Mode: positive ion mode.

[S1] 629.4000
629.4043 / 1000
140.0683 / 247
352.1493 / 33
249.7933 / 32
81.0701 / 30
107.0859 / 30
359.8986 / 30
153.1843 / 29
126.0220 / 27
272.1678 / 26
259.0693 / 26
Best ion formula, uncertain: C37H57O8+. A better scan would help confirm this. RT 4.5 min.

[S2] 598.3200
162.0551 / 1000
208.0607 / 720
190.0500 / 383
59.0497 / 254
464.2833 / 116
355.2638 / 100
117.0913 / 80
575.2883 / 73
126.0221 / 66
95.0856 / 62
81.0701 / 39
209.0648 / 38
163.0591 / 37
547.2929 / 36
Formula candidates: C30H48NO11+, score 0.16. Low-mass fragments fit 95.0856 C7H11+, 59.0497 C3H7O+. RT 4.6 min.

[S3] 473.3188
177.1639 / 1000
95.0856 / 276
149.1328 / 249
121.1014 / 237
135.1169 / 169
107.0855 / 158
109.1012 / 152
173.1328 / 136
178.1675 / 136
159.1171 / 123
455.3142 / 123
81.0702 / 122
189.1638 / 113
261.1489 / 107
Low-mass fragments fit 173.1328 C13H17+, 159.1171 C12H15+, 149.1328 C11H17+, 135.1169 C10H15+, 121.1014 C9H13+, 109.1012 C8H13+, 107.0855 C8H11+, 95.0856 C7H11+. RT 4.9 min.

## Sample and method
Species: Mus musculus
Mass spectrometer: Q Exactive
Study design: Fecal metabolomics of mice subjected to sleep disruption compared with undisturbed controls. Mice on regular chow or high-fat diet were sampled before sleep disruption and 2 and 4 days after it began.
Preparation in this study: Fecal samples extracted and analysed by C18 reversed-phase UHPLC on a Thermo Q Exactive, positive-mode LC-MS/MS.
Medium: regular chow diet
Treatment: control (no sleep disruption)
Method: C18 RP UHPLC, Q Exactive, positive mode
Strain: C57BL/6N
Material: feces
Latitude and longitude as deposited: 42.06 N, 87.67 W
Time: day 4 of sleep disruption
Study: ONR MouseStudy
Repository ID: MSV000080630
